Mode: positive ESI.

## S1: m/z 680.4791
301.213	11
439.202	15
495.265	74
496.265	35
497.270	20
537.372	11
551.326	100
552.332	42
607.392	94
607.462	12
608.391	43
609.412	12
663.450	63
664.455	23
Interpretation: Likely Tris(2,4-di-tert-butylphenyl)phosphate, CC(C)(C)c1ccc(OP(=O)(Oc2ccc(C(C)(C)C)cc2C(C)(C)C)Oc2ccc(C(C)(C)C)cc2C(C)(C)C)c(C(C)(C)C)c1 or a close isomer (C42H63O4P, [M+NH4]+). Estimated probability 0.80. Eluted at 9.0 min.
Ranked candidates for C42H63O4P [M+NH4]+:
  Tris(2,4-di-tert-butylphenyl)phosphate, CC(C)(C)c1ccc(OP(=O)(Oc2ccc(C(C)(C)C)cc2C(C)(C)C)Oc2ccc(C(C)(C)C)cc2C(C)(C)C)c(C(C)(C)C)c1: 39%
  none of these: 61%
Assigned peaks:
  439.202 C26H32O4P+
  495.265 C30H40O4P+ loss of C12H27N
  551.326 C34H48O4P+ loss of C8H19N
  607.392 C38H56O4P+ loss of C4H11N
  663.450 C42H64O4P+ loss of NH3

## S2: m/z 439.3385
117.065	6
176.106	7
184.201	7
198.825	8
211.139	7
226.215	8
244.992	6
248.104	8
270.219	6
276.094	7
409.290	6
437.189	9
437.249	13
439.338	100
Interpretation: Best ion formula, uncertain: C24H48NaO5+. Another ion of the same compound would help confirm this. Eluted at 9.7 min.

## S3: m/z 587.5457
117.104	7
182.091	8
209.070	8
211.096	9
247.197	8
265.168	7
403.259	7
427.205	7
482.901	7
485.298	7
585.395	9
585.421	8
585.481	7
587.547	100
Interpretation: Best ion formula, uncertain: C36H72N2NaO2+. Another ion of the same compound would help confirm this. Eluted at 10.5 min.

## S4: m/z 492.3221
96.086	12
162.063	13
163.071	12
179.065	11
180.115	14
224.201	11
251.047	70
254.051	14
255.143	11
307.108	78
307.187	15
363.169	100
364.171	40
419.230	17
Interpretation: Best ion formula, uncertain: C30H42N3O3+. Estimated probability 0.59. Eluted at 8.5 min.
Assigned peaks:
  224.201 C14H26NO+
  307.108 C18H15N2O3+ loss of C12H27N
  363.169 C22H23N2O3+ loss of C8H19N
  419.230 C26H31N2O3+ loss of C4H11N

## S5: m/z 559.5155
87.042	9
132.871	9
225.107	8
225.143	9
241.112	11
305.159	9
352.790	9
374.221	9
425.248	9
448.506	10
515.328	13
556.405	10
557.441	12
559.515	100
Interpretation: Best ion formula, uncertain: C34H68N2NaO2+. Another ion of the same compound would help confirm this. Eluted at 10.5 min.

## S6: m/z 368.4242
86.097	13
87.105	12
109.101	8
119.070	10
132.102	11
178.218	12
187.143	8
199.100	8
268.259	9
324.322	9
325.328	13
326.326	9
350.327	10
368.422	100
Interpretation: Best ion formula, uncertain: C25H54N+. Eluted at 8.9 min.

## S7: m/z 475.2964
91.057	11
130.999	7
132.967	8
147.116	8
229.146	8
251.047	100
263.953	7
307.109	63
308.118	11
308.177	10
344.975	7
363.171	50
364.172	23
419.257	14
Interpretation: Likely formula C28H43O4P ([M+H]+, ion C28H44O4P+). Class: Organic phosphoric acids and derivatives. Estimated probability 0.74. Eluted at 8.4 min.
Ranked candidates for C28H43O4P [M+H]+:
  CC(C)(C)CC(C)(C)c1ccc(OP(=O)(O)Oc2ccc(C(C)(C)CC(C)(C)C)cc2)cc1: 24%
  bis(4-tert-butylphenyl) 2-ethylhexyl phosphate, CCCCC(CC)COP(=O)(Oc1ccc(C(C)(C)C)cc1)Oc1ccc(C(C)(C)C)cc1: 18%
  bis(2,4-ditert-butylphenyl) hydrogen phosphate, CC(C)(C)c1ccc(OP(=O)(O)Oc2ccc(C(C)(C)C)cc2C(C)(C)C)c(C(C)(C)C)c1: 3%
  none of these: 55%
Assigned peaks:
  147.116 C11H15+
  307.109 C16H20O4P+ loss of C12H24
  363.171 C20H28O4P+ loss of C8H16

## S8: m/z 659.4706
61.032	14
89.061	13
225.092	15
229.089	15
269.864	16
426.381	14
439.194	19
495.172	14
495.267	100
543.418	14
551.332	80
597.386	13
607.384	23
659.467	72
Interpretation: Fragments with one fitting formula: 89.061 C4H9O2+. Formula: undetermined. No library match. Eluted at 9.6 min.

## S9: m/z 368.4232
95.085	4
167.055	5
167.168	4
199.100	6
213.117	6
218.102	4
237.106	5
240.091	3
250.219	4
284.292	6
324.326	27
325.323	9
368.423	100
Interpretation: Best ion formula, uncertain: C25H54N+. A better scan would help confirm this. Eluted at 9.0 min.

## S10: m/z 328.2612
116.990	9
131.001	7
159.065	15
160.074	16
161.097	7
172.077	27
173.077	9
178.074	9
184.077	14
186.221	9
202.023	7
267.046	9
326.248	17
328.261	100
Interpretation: Composition C22H34NO+; not identified further. A better scan would help confirm this. Eluted at 7.9 min.

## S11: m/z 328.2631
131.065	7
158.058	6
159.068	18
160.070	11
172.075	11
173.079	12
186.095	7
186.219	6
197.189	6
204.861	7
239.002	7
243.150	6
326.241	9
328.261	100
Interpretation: Composition C22H34NO+; not identified further. A better scan would help confirm this. Eluted at 7.9 min.

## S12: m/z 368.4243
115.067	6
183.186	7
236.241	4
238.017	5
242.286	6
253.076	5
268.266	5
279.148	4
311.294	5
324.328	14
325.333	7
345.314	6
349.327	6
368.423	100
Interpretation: Best ion formula, uncertain: C25H54N+. A better scan would help confirm this. Eluted at 9.2 min.

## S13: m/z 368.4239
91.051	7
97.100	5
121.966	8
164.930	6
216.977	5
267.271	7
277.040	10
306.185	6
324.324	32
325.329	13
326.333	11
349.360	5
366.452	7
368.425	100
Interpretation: Best ion formula, uncertain: C25H54N+. A better scan would help confirm this. Eluted at 9.3 min.

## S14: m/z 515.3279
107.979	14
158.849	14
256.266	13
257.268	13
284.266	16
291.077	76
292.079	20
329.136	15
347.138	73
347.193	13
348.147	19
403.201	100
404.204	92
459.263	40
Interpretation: Best ion formula, uncertain: C31H48O4P+. A better scan would help confirm this. Eluted at 9.6 min.

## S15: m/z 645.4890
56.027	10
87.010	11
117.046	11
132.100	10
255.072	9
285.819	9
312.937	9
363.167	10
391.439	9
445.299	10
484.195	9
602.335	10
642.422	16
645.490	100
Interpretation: Best ion formula, uncertain: C34H70NaO9+. Another ion of the same compound would help confirm this. Eluted at 10.0 min.

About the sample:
Source given for the study: Homo sapiens
MS platform: maXis
Preparation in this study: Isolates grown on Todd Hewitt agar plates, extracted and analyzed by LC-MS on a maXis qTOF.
Medium: Todd Hewitt agar
Material: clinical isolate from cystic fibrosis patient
Data set: CF Strains Todd Hewitt Agar
